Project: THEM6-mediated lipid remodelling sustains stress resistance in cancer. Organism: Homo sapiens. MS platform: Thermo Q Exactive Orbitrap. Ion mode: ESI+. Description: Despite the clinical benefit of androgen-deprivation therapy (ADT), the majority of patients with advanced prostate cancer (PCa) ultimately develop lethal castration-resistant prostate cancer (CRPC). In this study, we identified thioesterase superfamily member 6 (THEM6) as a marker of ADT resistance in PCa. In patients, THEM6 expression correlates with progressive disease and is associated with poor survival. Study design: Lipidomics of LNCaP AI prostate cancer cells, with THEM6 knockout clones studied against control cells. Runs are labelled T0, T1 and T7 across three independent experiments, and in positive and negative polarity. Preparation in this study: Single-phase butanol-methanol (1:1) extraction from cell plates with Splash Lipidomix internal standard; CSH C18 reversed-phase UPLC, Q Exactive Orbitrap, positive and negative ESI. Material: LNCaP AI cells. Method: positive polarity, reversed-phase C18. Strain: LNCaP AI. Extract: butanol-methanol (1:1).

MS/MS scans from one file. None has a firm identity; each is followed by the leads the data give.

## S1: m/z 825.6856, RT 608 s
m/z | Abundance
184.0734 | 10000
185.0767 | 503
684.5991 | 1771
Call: Best ion formula, uncertain: C48H94N2O6P+. Likely class: Sphingolipids.
Peaks:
- 184.0734 C5H15NO4P+

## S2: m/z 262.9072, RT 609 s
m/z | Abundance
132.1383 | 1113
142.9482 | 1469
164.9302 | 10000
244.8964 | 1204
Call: Reads as inorganic or metal-containing ion.

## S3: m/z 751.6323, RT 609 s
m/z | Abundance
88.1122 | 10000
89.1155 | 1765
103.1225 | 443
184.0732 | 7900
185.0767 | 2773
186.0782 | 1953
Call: Candidate ion formulas, none certain: C41H88N2O7P+ 0.23. Small ions: 88.1122 C5H14N+.

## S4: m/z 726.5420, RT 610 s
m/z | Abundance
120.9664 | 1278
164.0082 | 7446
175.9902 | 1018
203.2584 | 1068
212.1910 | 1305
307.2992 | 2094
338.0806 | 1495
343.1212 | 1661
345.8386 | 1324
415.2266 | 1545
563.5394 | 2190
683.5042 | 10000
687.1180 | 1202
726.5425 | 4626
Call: Ion formula C39H78NNaO7P+; adduct and structure open. This ion alone may not settle the call.

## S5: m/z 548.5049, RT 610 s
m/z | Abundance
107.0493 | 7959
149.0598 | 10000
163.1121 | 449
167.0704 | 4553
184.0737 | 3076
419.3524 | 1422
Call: Candidate ion formulas, none certain: C35H66NO3+ 0.73. If right, neutral C35H65NO3, [M+H]+. Under C35H66NO3+: assigned ions: 419.3524 C27H47O3+, 167.0704 C9H11O3+, 163.1121 C11H15O+, 149.0598 C9H9O2+, 107.0493 C7H7O+.

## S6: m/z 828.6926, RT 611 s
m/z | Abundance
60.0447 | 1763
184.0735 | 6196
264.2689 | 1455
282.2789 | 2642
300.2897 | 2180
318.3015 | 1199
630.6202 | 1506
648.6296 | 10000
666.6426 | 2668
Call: Mass differences fit C6H12O6 to 648.6296. Small ions: 60.0447 C2H6NO+.

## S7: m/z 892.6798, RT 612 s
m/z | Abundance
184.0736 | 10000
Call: Likely the lipid PC 44:5 (C52H94NO8P, [M+H]+).
Peaks:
- 184.0736 C5H15NO4P+

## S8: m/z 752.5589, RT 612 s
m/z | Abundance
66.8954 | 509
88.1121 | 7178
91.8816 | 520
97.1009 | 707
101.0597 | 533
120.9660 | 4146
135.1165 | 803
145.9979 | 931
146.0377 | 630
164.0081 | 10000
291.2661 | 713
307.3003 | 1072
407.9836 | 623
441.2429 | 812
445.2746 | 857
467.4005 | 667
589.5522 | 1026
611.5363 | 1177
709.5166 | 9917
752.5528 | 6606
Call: Small ions: 135.1165 C10H15+, 101.0597 C5H9O2+, 97.1009 C7H13+, 88.1121 C5H14N+.

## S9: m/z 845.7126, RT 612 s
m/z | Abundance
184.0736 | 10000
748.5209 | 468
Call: C48H98N2O7P+; most likely C48H97N2O7P as [M+H]+. No structure assigned.
Peaks:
- 184.0736 C5H15NO4P+

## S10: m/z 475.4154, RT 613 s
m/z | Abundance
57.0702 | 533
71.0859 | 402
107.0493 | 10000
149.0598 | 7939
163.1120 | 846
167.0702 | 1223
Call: [M+H]+ of C31H54O3; probably octadecyl 3-(3-tert-butyl-4-hydroxyphenyl)propanoate, CCCCCCCCCCCCCCCCCCOC(=O)CCc1ccc(O)c(C(C)(C)C)c1 or a near isomer.
Peaks:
- 57.0702 C4H9+
- 71.0859 C5H11+
- 107.0493 C7H7O+
- 149.0598 C9H9O2+
- 163.1120 C11H15O+
- 167.0702 C9H11O3+
Structure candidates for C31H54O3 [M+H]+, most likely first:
- 71% octadecyl 3-(3-tert-butyl-4-hydroxyphenyl)propanoate, CCCCCCCCCCCCCCCCCCOC(=O)CCc1ccc(O)c(C(C)(C)C)c1
- 4% tetradecyl 3-(3,5-ditert-butyl-4-hydroxyphenyl)propanoate, CCCCCCCCCCCCCCOC(=O)CCc1cc(C(C)(C)C)c(O)c(C(C)(C)C)c1
- 25% other

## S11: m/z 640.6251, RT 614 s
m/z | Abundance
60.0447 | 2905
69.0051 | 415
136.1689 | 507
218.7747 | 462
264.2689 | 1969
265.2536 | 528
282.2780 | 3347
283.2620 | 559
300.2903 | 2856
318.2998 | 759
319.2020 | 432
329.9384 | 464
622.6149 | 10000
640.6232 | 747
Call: Likely the lipid Cer 40:0;O3 (C40H81NO4, [M+H]+).
Peaks:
- 60.0447 C2H6NO+
- 264.2689 C18H34N+
- 265.2536 C18H33O+
- 300.2903 C18H38NO2+
- 318.2998 C18H40NO3+
- 622.6149 C40H80NO3+
- 640.6232 C40H82NO4+ (precursor)

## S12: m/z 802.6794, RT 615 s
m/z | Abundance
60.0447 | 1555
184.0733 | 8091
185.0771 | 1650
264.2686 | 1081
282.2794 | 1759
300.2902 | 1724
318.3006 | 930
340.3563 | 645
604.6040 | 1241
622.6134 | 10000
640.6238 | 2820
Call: Mass differences fit C6H12O6 to 622.6134. Small ions: 60.0447 C2H6NO+.

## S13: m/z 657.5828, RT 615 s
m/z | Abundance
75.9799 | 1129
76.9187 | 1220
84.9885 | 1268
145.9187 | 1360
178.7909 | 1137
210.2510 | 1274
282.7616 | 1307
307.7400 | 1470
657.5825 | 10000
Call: Reads as inorganic or metal-containing ion.

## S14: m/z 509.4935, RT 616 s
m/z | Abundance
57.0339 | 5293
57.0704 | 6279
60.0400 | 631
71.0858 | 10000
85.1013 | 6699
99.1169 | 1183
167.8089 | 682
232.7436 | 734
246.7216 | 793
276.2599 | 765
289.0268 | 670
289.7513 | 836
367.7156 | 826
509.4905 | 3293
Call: Best ion formula, uncertain: C33H65O3+.
Peaks:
- 57.0339 C3H5O+
- 57.0704 C4H9+
- 71.0858 C5H11+
- 85.1013 C6H13+
- 99.1169 C7H15+
- 509.4905 C33H65O3+ (precursor)

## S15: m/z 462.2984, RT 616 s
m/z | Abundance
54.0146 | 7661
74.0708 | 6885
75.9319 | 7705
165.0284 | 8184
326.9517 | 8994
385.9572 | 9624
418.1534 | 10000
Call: Ion formula C23H45NO6P+; adduct and structure open. This ion alone may not settle the call. Some main peaks are unassigned, so the spectrum may be mixed.

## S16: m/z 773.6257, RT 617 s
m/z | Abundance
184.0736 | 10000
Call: Likely the lipid PC O-36:2 (C44H86NO7P, [M+H]+). What was isolated is the M+1 isotope of that ion.

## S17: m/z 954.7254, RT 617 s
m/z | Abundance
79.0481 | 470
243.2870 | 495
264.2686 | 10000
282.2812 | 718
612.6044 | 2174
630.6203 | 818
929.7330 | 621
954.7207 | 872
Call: Tentatively the lipid Hex2Cer 42:2;O2 (C54H101NO13, [M+H-H2O]+).
Peaks:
- 264.2686 C18H34N+
- 630.6203 C42H80NO2+
- 954.7207 C54H100NO12+ (precursor)

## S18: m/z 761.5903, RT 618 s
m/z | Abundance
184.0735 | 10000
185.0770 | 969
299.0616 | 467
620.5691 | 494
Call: Likely the lipid PC 34:1 (C42H82NO8P, [M+H]+). What was isolated is the M+1 isotope of that ion.

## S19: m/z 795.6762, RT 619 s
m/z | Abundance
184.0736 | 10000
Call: Best ion formula, uncertain: C47H92N2O5P+. This ion alone may not settle the call.
Peaks:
- 184.0736 C5H15NO4P+

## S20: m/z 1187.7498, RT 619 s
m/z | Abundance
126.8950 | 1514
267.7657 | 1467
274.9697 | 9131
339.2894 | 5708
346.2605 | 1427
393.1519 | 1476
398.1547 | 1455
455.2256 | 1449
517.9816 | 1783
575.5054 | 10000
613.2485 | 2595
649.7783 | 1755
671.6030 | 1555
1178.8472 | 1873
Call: Best ion formula, uncertain: C61H114NaO16P2+. This ion alone may not settle the call.

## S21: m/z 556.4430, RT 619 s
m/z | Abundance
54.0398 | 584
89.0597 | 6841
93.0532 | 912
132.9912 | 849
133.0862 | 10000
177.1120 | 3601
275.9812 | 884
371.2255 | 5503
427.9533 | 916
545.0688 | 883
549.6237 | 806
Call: Best ion formula, uncertain: C28H62NO9+. This spectrum alone may not be enough to confirm it.
Peaks:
- 89.0597 C4H9O2+
- 133.0862 C6H13O3+
- 177.1120 C8H17O4+
Structure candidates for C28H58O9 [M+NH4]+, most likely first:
- 52% Octaethylene glycol monododecyl ether, CCCCCCCCCCCCOCCOCCOCCOCCOCCOCCOCCOCCO
- 48% other

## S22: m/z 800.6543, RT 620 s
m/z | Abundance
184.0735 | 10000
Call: Likely the lipid PC O-38:2 (C46H90NO7P, [M+H]+).
Peaks:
- 184.0735 C5H15NO4P+
